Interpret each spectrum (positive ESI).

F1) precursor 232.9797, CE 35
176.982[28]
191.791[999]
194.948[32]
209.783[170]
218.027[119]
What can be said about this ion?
Likely inorganic or metal-containing ion. Confidence 0.65. The spectrum may be mixed. Observed at 22.1 min.

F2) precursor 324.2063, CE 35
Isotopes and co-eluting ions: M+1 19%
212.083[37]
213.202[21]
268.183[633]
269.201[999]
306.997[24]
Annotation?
Candidate ion formulas, none certain: C20H26N3O+ (score 0.79, explains 79%). The first would be C20H25N3O as [M+H]+. Observed at 22.1 min.

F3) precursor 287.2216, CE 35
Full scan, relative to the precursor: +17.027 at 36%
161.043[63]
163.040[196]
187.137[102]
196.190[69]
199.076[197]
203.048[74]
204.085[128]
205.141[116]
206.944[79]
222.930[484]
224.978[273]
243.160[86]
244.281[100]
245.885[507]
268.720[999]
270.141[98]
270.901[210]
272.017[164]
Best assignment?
Best ion formula, uncertain: C16H31O4+. Much of the strong signal is not assigned to this ion. Observed at 22.1 min.

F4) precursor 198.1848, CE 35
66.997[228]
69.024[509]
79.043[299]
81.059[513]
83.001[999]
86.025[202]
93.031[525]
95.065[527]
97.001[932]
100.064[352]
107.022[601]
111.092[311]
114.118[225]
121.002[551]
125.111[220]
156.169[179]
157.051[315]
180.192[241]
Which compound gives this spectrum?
Unknown. Observed at 22.1 min.

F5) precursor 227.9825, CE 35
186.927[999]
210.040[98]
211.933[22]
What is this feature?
Likely inorganic or metal-containing ion. Confidence 0.65. Observed at 22.1 min.

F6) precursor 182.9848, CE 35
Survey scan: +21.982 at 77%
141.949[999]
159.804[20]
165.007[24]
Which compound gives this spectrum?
Likely inorganic or metal-containing ion. Confidence 0.65. Observed at 22.2 min.

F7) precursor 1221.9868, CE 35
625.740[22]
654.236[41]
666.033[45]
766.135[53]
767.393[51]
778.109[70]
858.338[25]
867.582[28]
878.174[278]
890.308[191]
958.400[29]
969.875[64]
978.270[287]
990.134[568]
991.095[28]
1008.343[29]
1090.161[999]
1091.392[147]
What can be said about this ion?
Best ion formula, uncertain: C75H134N2O8P+. Much of the strong signal is not assigned to this ion. Observed at 22.3 min.

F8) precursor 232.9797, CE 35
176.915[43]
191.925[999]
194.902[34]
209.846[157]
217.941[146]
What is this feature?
Likely inorganic or metal-containing ion. This scan alone may not settle the call. Confidence 0.78. Observed at 22.5 min.

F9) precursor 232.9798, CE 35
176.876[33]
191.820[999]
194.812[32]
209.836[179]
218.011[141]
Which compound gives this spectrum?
Likely inorganic or metal-containing ion. This scan alone may not settle the call. Confidence 0.78. Observed at 22.5 min.

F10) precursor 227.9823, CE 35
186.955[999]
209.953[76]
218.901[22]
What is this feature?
Likely inorganic or metal-containing ion. Confidence 0.65. Observed at 22.6 min.

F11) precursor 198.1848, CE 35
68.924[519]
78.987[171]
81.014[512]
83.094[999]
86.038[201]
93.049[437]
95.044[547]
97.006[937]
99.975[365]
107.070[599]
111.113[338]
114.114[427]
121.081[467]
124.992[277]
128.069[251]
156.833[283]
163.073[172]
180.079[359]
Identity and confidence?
Best ion formula, uncertain: C12H24NO+. This scan alone may not settle the call. Much of the strong signal is not assigned to this ion. Observed at 22.6 min.

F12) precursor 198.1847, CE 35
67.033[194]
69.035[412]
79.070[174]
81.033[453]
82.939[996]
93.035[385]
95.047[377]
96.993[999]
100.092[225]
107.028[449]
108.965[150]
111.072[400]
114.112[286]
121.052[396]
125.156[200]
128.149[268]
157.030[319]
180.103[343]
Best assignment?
Best ion formula, uncertain: C12H24NO+. This scan alone may not settle the call. Much of the strong signal is not assigned to this ion. The spectrum may be mixed. Observed at 22.6 min.

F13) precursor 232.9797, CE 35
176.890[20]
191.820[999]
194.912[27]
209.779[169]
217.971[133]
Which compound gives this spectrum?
Likely inorganic or metal-containing ion. This scan alone may not settle the call. Confidence 0.78. Observed at 22.9 min.

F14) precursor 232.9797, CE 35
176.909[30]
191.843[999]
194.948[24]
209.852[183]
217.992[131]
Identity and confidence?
Likely inorganic or metal-containing ion. Confidence 0.65. Observed at 23.0 min.

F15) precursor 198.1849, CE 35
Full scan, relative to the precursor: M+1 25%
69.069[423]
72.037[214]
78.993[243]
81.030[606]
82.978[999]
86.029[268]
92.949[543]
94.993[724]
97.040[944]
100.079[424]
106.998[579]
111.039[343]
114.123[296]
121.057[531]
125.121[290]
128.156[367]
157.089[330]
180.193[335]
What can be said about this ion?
Best ion formula, uncertain: C12H24NO+. Much of the strong signal is not assigned to this ion. Observed at 23.0 min.

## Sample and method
Instrument: LTQ-FT (Thermo Fisher Scientific)
Sample: a blank or control run
Title: LC-MS analysis of parsley
